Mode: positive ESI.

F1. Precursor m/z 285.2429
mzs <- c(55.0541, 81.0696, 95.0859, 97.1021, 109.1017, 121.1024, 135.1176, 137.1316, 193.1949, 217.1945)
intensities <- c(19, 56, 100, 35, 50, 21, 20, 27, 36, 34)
Best ion formula, uncertain: C17H33O3+. Eluted at 9.7 min.
Annotated peaks: 217.1945 C16H25+; 193.1949 C14H25+; 137.1316 C10H17+; 135.1176 C10H15+; 109.1017 C8H13+; 97.1021 C7H13+; 95.0859 C7H11+; 81.0696 C6H9+; 55.0541 C4H7+

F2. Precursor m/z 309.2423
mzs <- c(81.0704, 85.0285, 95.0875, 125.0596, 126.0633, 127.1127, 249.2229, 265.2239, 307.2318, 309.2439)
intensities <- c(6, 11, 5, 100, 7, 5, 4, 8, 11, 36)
Ion C19H33O3+, likely [M+H]+ of C19H32O3; structure open. Eluted at 10.0 min.
Structure candidates for C19H32O3 [M+H]+, most likely first: CCCCCCCCCCCC(O)Cc1cc(=O)cc(C)o1 (in silico): 0.09; 1-[5-(1-hydroxytridecyl)furan-2-yl]ethanone, CCCCCCCCCCCCC(O)c1ccc(C(C)=O)o1: 0.04; other: 0.87
Annotated peaks: 309.2439 precursor; 127.1127 C8H15O+; 125.0596 C7H9O2+; 85.0285 C4H5O2+; 81.0704 C6H9+

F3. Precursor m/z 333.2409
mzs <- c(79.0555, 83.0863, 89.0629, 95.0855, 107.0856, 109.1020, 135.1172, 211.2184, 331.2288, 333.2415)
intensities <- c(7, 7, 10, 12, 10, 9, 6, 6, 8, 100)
Ion formula C19H34NaO3+; adduct and structure open. This ion alone may not settle the call. Eluted at 10.1 min.

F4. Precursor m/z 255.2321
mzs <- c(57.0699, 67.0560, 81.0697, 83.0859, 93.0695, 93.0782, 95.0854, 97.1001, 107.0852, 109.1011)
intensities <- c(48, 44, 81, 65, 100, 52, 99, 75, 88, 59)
Tentatively the lipid FA 16:1 (C16H30O2, [M+H]+). Eluted at 9.9 min.

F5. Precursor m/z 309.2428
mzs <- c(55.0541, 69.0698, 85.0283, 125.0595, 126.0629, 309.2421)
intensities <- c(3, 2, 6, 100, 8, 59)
Ion C19H33O3+, likely [M+H]+ of C19H32O3; structure open. Eluted at 9.8 min.
Structure candidates for C19H32O3 [M+H]+, most likely first: CCCCCCCCCCCC(O)Cc1cc(=O)cc(C)o1 (in silico): 0.09; 1-[5-(1-hydroxytridecyl)furan-2-yl]ethanone, CCCCCCCCCCCCC(O)c1ccc(C(C)=O)o1: 0.04; other: 0.87
Annotated peaks: 309.2421 precursor; 125.0595 C7H9O2+; 85.0283 C4H5O2+

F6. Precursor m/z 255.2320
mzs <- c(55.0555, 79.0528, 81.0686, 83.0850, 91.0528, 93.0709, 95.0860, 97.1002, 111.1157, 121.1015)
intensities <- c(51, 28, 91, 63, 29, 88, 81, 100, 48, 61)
Ion C16H31O2+, likely [M+H]+ of C16H30O2; structure open. Eluted at 9.9 min.

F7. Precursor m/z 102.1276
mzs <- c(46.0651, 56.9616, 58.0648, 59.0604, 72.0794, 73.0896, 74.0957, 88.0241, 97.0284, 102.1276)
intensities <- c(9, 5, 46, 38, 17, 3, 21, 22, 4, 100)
Tentatively Triethylamine, CCN(CC)CC (C6H15N, [M+H]+). Eluted at 9.7 min.

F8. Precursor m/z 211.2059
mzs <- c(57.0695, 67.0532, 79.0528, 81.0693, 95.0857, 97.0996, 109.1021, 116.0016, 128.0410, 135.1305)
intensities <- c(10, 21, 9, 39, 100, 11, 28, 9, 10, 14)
Best ion formula, uncertain: C14H27O+. Eluted at 9.8 min.
Annotated peaks: 109.1021 C8H13+; 95.0857 C7H11+; 81.0693 C6H9+; 57.0695 C4H9+

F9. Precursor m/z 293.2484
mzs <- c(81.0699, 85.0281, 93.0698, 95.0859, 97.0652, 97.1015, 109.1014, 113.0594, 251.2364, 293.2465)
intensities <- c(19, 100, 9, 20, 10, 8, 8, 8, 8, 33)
Ion C19H33O2+, likely [M+H]+ of C19H32O2; structure open. Eluted at 10.1 min.
Annotated peaks: 293.2465 precursor; 251.2364 C17H31O+; 113.0594 C6H9O2+; 109.1014 C8H13+; 97.1015 C7H13+; 97.0652 C6H9O+; 95.0859 C7H11+; 93.0698 C7H9+; 85.0281 C4H5O2+; 81.0699 C6H9+

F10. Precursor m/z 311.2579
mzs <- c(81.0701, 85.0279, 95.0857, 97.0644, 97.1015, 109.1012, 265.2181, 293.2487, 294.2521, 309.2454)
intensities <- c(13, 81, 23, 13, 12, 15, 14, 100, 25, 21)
Ion C19H35O3+, likely [M+H]+ of C19H34O3; structure open. Eluted at 9.8 min.
Structure candidates for C19H34O3 [M+H]+, most likely first: 2-[(2S)-2-hydroxytridecyl]-6-methyl-2,3-dihydropyran-4-one, CCCCCCCCCCCC(O)CC1CC(=O)C=C(C)O1: 0.16; other: 0.84
Annotated peaks: 293.2487 C19H33O2+; 109.1012 C8H13+; 97.1015 C7H13+; 97.0644 C6H9O+; 95.0857 C7H11+; 85.0279 C4H5O2+; 81.0701 C6H9+

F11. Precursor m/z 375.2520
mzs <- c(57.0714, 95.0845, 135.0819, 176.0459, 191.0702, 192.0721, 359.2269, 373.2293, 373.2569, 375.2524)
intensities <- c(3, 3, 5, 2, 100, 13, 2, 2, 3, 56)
Best ion formula, uncertain: C23H35O4+. A better scan would help confirm this. Eluted at 10.1 min.
Structure candidates for C23H34O4 [M+H]+, most likely first: 7-(12-hydroxydodecoxy)-3,4-dimethylchromen-2-one, Cc1c(C)c2ccc(OCCCCCCCCCCCCO)cc2oc1=O: 0.07; CCCCCC(O)CCC1CCC2Cc3c(cccc3OCC(=O)O)CC12: 0.03; other: 0.90
Annotated peaks: 375.2524 precursor; 191.0702 C11H11O3+

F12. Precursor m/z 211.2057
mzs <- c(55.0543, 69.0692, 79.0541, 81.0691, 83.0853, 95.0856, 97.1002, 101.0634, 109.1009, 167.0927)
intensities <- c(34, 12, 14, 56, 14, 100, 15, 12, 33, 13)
Best ion formula, uncertain: C14H27O+. Eluted at 9.8 min.
Structure candidates for C14H26O [M+H]+, most likely first: 7E-Tetradecen-2-one, CCCCCCC=CCCCCC(C)=O: 0.11; other: 0.89
Annotated peaks: 109.1009 C8H13+; 97.1002 C7H13+; 95.0856 C7H11+; 83.0853 C6H11+; 81.0691 C6H9+; 79.0541 C6H7+; 69.0692 C5H9+; 55.0543 C4H7+

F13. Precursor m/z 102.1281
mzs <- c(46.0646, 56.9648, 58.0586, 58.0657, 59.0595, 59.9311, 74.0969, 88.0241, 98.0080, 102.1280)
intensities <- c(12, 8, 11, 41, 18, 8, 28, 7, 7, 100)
Tentatively Triethylamine, CCN(CC)CC (C6H15N, [M+H]+). Likely class: Organonitrogen compounds. A better scan would help confirm this. Eluted at 9.9 min.
Structure candidates for C6H15N [M+H]+, most likely first: Triethylamine, CCN(CC)CC: 0.61; other: 0.39
Annotated peaks: 102.1280 precursor; 74.0969 C4H12N+; 58.0657 C3H8N+; 46.0646 C2H8N+

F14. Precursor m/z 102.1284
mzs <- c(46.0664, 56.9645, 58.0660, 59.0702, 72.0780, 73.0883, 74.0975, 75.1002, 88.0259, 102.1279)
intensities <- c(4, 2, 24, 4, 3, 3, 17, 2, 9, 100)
Precursor loses C2H4 to 74.0975, C4H8 to 46.0664. Low-mass fragments fit 58.0660 C3H8N+. No confident formula. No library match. Eluted at 10.1 min.

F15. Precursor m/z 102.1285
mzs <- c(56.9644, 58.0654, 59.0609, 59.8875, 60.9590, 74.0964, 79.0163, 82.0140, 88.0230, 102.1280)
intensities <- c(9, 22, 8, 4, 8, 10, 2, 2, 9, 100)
Precursor loses C2H4 to 74.0964. Low-mass fragments fit 74.0964 C4H12N+, 58.0654 C3H8N+. No confident formula. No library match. Eluted at 9.9 min.

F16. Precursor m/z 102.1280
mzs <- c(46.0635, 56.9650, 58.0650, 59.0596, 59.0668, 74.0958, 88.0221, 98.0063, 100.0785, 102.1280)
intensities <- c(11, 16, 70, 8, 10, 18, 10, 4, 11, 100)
Tentatively Triethylamine, CCN(CC)CC (C6H15N, [M+H]+). Eluted at 9.7 min.
Structure candidates for C6H15N [M+H]+, most likely first: Triethylamine, CCN(CC)CC: 0.64; other: 0.36
Annotated peaks: 102.1280 precursor; 74.0958 C4H12N+; 58.0650 C3H8N+

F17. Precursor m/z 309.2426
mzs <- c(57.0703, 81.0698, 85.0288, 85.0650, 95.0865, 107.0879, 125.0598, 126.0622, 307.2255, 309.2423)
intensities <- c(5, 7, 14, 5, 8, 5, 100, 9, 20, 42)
Ion C19H33O3+, likely [M+H]+ of C19H32O3; structure open. Eluted at 10.1 min.
Structure candidates for C19H32O3 [M+H]+, most likely first: CCCCCCCCCCCC(O)Cc1cc(=O)cc(C)o1 (in silico): 0.09; 1-[5-(1-hydroxytridecyl)furan-2-yl]ethanone, CCCCCCCCCCCCC(O)c1ccc(C(C)=O)o1: 0.04; other: 0.87
Annotated peaks: 309.2423 precursor; 125.0598 C7H9O2+; 95.0865 C7H11+; 85.0650 C5H9O+; 85.0288 C4H5O2+; 81.0698 C6H9+; 57.0703 C4H9+

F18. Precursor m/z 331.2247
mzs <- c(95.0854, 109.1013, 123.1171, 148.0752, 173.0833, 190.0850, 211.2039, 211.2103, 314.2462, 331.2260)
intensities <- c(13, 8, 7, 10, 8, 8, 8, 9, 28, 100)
Best ion formula, uncertain: C19H32NaO3+. This ion alone may not settle the call. Eluted at 9.8 min.

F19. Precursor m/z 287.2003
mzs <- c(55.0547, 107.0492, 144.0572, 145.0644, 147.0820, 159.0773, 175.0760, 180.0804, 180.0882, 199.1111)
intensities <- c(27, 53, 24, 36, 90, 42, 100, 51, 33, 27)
Ion formula C19H27O2+; adduct and structure open. Eluted at 9.9 min.

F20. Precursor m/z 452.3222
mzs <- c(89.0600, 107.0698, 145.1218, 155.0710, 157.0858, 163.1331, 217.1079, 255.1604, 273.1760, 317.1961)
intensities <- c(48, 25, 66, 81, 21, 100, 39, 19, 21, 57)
[M+NH4]+ of C22H42O8; probably Bis[2-(2-butoxyethoxy)ethyl] hexandioate, CCCCOCCOCCOC(=O)CCCCC(=O)OCCOCCOCCCC or a near isomer. Eluted at 9.7 min.
Structure candidates for C22H42O8 [M+NH4]+, most likely first: Bis[2-(2-butoxyethoxy)ethyl] hexandioate, CCCCOCCOCCOC(=O)CCCCC(=O)OCCOCCOCCCC: 0.23; bis[2-(2-butoxyethoxy)ethyl] 2-propylpropanedioate, CCCCOCCOCCOC(=O)C(CCC)C(=O)OCCOCCOCCCC: 0.04; bis[2-(2-butoxyethoxy)ethyl] 3-methylpentanedioate, CCCCOCCOCCOC(=O)CC(C)CC(=O)OCCOCCOCCCC: 0.04; other: 0.69
Annotated peaks: 217.1079 C10H17O5+; 163.1331 C8H19O3+; 157.0858 C8H13O3+; 155.0710 C8H11O3+; 145.1218 C8H17O2+; 107.0698 C4H11O3+; 89.0600 C4H9O2+

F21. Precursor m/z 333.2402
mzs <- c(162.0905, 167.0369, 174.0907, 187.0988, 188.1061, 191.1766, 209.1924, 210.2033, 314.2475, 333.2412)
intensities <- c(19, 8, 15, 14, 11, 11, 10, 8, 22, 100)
Best ion formula, uncertain: C21H33O3+. A better scan would help confirm this. Eluted at 9.7 min.

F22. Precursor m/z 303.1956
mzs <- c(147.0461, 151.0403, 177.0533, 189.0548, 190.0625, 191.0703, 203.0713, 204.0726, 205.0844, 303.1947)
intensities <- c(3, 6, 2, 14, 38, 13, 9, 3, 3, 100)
Ion formula C19H27O3+; adduct and structure open. A better scan would help confirm this. Eluted at 10.0 min.
Structure candidates for C19H26O3 [M+H]+, most likely first: 3-butyl-7-hydroxy-4-methyl-6-pentylchromen-2-one, CCCCCc1cc2c(C)c(CCCC)c(=O)oc2cc1O: 0.09; 3-butyl-7-hydroxy-4-methyl-6-(3-methylbutyl)chromen-2-one, CCCCc1c(C)c2cc(CCC(C)C)c(O)cc2oc1=O: 0.03; other: 0.88
Annotated peaks: 303.1947 precursor; 203.0713 C12H11O3+; 191.0703 C11H11O3+; 190.0625 C11H10O3+•; 189.0548 C11H9O3+

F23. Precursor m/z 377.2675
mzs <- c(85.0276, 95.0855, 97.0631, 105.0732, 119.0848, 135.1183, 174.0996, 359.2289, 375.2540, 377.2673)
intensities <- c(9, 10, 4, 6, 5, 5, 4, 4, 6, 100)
Best ion formula, uncertain: C23H37O4+. Eluted at 9.8 min.

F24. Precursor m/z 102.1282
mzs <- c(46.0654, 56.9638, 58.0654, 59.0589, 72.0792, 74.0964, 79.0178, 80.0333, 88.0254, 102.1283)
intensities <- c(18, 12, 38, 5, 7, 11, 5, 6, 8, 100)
Tentatively Triethylamine, CCN(CC)CC (C6H15N, [M+H]+). Eluted at 9.9 min.
Structure candidates for C6H15N [M+H]+, most likely first: Triethylamine, CCN(CC)CC: 0.65; other: 0.35
Annotated peaks: 102.1283 precursor; 74.0964 C4H12N+; 58.0654 C3H8N+; 46.0654 C2H8N+

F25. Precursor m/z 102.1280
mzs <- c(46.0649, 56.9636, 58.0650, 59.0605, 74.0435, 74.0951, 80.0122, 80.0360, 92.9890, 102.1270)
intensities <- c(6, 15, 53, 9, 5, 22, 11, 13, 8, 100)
Tentatively Triethylamine, CCN(CC)CC (C6H15N, [M+H]+). Eluted at 9.7 min.

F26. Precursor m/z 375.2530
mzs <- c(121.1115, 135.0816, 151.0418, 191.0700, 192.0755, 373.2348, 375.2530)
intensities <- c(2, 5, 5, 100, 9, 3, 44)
Best ion formula, uncertain: C23H35O4+. A better scan would help confirm this. Eluted at 10.1 min.
Structure candidates for C23H34O4 [M+H]+, most likely first: 7-(12-hydroxydodecoxy)-3,4-dimethylchromen-2-one, Cc1c(C)c2ccc(OCCCCCCCCCCCCO)cc2oc1=O: 0.07; CCCCCC(O)CCC1CCC2Cc3c(cccc3OCC(=O)O)CC12: 0.03; other: 0.90
Annotated peaks: 375.2530 precursor; 191.0700 C11H11O3+

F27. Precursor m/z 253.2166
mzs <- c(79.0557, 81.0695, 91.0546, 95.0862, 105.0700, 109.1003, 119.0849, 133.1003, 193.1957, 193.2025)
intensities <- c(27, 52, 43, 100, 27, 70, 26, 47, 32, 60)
Best ion formula, uncertain: C16H29O2+. Eluted at 9.9 min.
Annotated peaks: 193.1957 C14H25+; 133.1003 C10H13+; 119.0849 C9H11+; 109.1003 C8H13+; 105.0700 C8H9+; 95.0862 C7H11+; 91.0546 C7H7+; 81.0695 C6H9+

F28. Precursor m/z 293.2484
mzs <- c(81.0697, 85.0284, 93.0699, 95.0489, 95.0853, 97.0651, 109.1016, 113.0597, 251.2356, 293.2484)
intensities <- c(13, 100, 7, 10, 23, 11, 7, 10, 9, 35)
Ion C19H33O2+, likely [M+H]+ of C19H32O2; structure open. Eluted at 10.1 min.
Annotated peaks: 293.2484 precursor; 251.2356 C17H31O+; 113.0597 C6H9O2+; 109.1016 C8H13+; 97.0651 C6H9O+; 95.0853 C7H11+; 95.0489 C6H7O+; 93.0699 C7H9+; 85.0284 C4H5O2+; 81.0697 C6H9+

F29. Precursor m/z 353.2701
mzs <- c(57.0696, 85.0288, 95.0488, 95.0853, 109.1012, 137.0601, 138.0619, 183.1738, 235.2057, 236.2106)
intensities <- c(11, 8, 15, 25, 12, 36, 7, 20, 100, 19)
Low-mass fragments fit 109.1012 C8H13+, 95.0853 C7H11+, 85.0288 C4H5O2+, 57.0696 C4H9+. No confident formula. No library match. Eluted at 10.0 min.

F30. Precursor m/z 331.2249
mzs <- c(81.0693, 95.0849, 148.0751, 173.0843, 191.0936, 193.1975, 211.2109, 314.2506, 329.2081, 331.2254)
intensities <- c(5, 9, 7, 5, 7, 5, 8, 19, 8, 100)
Low-mass fragments fit 95.0849 C7H11+, 81.0693 C6H9+. No confident formula. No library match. Eluted at 9.9 min.

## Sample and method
Species: Dictyotales
Mass spectrometer: UHPLC-ESI-MS qTof
Preparation in this study: Algal samples extracted, analysed by UHPLC-ESI-qTOF MS/MS.
Project: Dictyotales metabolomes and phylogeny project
